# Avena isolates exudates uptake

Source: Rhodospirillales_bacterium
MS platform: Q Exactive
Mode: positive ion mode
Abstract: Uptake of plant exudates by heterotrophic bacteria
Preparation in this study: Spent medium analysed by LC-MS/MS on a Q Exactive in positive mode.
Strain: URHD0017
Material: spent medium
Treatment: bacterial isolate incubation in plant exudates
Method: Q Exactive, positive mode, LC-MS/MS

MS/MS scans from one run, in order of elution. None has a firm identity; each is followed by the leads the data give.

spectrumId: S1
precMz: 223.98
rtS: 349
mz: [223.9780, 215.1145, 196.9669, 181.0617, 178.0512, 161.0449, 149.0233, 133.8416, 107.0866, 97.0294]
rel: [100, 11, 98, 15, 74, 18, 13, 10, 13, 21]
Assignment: No annotation.

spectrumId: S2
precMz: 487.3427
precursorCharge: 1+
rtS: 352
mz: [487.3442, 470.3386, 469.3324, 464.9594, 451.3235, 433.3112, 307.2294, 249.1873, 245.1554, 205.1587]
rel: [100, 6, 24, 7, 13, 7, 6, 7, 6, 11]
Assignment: No annotation.

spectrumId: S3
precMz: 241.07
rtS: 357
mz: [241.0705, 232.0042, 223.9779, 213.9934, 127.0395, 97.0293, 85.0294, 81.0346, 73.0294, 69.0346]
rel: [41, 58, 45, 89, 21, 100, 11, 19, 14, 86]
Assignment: Small ions: 127.0395 C6H7O3+, 97.0293 C5H5O2+, 85.0294 C4H5O2+.

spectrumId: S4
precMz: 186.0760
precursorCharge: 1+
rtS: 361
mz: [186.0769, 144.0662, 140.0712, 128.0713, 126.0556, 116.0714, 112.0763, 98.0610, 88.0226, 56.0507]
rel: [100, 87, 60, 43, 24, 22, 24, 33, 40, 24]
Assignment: Small ions: 144.0662 C6H10NO3+, 140.0712 C7H10NO2+, 128.0713 C6H10NO2+.

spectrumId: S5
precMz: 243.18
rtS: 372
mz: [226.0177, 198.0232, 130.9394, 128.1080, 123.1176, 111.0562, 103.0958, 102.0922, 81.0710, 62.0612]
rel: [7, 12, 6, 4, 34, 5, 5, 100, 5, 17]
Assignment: Small ions: 123.1176 C9H15+, 102.0922 C5H12NO+.

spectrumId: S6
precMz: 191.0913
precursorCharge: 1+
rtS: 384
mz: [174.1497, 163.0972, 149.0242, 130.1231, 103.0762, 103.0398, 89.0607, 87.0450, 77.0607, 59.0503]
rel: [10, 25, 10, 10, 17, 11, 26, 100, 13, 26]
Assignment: Small ions: 163.0972 C7H15O4+, 89.0607 C4H9O2+, 87.0450 C4H7O2+. Possible markers: 89.0607 (polyethylene glycol unit).

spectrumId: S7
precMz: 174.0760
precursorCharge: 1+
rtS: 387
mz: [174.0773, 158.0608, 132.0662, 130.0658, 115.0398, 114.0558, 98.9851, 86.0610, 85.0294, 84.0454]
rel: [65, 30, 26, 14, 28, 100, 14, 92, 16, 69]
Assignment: Small ions: 114.0558 C5H8NO2+, 86.0610 C4H8NO+, 84.0454 C4H6NO+. Possible markers: 84.0454 (glutamate or glutamine fragment).

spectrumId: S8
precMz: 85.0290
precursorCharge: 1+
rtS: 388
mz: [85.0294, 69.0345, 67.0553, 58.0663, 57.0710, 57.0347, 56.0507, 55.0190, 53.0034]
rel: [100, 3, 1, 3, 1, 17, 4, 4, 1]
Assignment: No confident match or formula.

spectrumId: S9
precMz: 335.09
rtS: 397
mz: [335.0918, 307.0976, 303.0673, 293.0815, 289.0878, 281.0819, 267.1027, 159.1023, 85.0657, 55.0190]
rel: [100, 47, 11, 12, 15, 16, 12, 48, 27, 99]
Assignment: Small ions: 159.1023 C8H15O3+, 85.0657 C5H9O+.

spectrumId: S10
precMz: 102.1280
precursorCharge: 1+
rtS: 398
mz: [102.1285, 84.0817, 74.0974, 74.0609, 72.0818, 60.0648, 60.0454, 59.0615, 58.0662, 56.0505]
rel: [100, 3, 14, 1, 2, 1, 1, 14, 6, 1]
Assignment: Small ions: 74.0974 C4H12N+, 72.0818 C4H10N+.

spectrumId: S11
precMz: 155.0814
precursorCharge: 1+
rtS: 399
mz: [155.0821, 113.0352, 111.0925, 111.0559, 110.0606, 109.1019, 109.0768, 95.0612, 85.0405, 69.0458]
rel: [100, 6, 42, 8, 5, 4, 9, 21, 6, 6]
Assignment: Small ions: 111.0925 C6H11N2+, 109.0768 C6H9N2+, 95.0612 C5H7N2+.

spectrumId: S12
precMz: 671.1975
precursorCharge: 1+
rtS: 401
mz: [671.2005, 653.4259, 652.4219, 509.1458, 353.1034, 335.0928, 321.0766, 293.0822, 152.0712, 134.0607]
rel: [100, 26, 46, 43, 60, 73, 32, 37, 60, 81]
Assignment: Small ions: 152.0712 C8H10NO2+.

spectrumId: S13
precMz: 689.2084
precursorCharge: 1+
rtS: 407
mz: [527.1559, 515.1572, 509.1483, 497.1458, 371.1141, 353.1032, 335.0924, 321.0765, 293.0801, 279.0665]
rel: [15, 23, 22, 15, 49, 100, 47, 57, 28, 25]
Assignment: No confident match or formula.

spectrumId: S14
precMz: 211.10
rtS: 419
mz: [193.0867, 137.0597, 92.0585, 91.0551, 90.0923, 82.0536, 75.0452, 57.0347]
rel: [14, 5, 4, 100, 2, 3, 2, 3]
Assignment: Small ions: 91.0551 C7H7+. Possible markers: 91.0551 (benzyl or tropylium).

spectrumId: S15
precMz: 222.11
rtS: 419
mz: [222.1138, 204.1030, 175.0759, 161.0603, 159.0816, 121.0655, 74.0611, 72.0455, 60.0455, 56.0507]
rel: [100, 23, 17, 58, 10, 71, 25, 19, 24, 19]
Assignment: Small ions: 74.0611 C3H8NO+.

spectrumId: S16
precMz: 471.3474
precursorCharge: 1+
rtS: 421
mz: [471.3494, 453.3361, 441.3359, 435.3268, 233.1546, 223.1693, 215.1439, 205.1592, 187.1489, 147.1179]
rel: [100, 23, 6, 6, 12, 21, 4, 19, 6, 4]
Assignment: Small ions: 147.1179 C11H15+.

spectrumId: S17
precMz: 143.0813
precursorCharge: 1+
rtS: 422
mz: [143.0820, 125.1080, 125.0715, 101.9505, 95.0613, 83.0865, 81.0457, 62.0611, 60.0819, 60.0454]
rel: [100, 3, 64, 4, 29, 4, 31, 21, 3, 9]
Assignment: Small ions: 125.0715 C6H9N2O+, 95.0613 C5H7N2+, 81.0457 C4H5N2+.

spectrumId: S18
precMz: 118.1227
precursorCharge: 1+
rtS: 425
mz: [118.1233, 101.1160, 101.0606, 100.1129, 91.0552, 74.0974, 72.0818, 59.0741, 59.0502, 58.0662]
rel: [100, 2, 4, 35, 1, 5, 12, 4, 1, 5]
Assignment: Small ions: 100.1129 C6H14N+, 74.0974 C4H12N+.

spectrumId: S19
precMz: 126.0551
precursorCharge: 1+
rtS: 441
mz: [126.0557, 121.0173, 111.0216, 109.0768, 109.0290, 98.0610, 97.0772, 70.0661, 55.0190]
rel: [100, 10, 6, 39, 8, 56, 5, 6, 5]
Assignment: Small ions: 109.0290 C6H5O2+, 98.0610 C5H8NO+, 70.0661 C4H8N+.

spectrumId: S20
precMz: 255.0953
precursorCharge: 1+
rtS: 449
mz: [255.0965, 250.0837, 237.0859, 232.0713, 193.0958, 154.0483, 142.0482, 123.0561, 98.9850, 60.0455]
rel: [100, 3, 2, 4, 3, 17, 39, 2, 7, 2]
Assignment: Not annotated.

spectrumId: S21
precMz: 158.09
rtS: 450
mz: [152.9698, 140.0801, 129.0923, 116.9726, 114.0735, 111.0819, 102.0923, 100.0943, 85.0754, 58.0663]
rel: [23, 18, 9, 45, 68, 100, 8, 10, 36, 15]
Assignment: No confident match or formula.

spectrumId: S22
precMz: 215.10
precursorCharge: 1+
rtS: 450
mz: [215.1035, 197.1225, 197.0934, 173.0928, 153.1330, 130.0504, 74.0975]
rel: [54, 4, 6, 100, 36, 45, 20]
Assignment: No confident match or formula.

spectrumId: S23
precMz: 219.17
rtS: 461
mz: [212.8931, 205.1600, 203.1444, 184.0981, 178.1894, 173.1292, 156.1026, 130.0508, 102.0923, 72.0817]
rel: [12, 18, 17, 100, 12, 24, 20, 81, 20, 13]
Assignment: Small ions: 173.1292 C8H17N2O2+, 102.0923 C5H12NO+, 72.0817 C4H10N+.

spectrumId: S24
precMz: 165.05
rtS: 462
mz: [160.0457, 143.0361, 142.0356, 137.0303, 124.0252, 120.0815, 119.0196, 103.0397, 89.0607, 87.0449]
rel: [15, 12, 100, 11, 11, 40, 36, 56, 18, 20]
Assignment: Small ions: 87.0449 C4H7O2+.

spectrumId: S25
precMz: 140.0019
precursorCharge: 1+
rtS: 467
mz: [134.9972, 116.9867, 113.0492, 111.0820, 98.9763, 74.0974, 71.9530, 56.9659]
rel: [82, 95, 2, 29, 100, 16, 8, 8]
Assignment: Likely inorganic or metal-containing ion. This scan alone may not settle the call. Estimated probability 0.78.

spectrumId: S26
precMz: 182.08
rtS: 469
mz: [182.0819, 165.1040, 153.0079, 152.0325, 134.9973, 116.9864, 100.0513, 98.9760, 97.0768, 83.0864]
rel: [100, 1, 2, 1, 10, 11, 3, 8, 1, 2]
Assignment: Small ions: 83.0864 C6H11+.

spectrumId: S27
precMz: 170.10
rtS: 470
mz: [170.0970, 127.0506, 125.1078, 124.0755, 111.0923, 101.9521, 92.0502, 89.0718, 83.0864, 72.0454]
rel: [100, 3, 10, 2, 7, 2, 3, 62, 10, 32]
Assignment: Small ions: 83.0864 C6H11+.

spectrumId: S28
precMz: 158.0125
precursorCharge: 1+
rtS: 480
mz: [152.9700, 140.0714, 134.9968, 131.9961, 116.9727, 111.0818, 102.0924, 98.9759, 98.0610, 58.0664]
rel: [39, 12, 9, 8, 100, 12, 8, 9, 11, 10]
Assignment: Likely inorganic or metal-containing ion. This scan alone may not settle the call. Estimated probability 0.78.

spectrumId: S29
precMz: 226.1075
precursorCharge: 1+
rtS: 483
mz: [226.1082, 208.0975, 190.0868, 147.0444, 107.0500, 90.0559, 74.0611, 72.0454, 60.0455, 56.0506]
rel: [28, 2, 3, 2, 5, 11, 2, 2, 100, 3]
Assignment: Small ions: 107.0500 C7H7O+, 90.0559 C3H8NO2+.

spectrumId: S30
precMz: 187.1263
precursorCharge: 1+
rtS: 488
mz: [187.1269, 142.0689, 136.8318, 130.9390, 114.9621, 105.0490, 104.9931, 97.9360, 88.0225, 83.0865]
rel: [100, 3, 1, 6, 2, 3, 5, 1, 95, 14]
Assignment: Small ions: 83.0865 C6H11+.

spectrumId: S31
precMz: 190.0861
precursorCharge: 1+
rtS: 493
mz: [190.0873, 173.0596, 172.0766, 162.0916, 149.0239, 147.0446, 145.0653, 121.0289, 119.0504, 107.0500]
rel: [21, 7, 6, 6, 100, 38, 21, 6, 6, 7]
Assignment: Small ions: 107.0500 C7H7O+.

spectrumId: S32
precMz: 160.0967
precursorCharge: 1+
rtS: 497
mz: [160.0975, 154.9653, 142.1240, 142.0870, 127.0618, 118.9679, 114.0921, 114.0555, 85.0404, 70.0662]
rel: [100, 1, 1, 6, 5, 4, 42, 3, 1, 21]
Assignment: Small ions: 142.0870 C7H12NO2+, 114.0921 C6H12NO+, 114.0555 C5H8NO2+.

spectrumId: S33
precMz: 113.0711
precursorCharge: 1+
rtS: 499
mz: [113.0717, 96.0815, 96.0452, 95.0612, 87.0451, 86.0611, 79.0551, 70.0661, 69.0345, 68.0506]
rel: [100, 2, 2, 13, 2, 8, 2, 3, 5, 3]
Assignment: Small ions: 95.0612 C5H7N2+, 86.0611 C4H8NO+, 69.0345 C4H5O+.

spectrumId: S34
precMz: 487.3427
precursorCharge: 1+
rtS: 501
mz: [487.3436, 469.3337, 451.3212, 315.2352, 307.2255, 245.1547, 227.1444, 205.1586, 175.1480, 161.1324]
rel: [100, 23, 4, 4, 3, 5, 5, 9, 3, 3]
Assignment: Unassigned.
